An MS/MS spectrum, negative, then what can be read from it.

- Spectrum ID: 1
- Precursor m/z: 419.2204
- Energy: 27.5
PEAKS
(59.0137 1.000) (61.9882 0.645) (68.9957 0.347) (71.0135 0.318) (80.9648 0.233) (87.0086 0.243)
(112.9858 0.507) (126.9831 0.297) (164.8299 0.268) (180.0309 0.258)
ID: Low-mass fragments fit 87.0086 C3H3O3-, 71.0135 C3H3O2-, 59.0137 C2H3O2-.

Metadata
Source given for the study: Boehmeria nivea
Acquired on: Q Exactive
Title: Reference metabolome of Boehmeria nivea, several tissues, redundant spectra removed
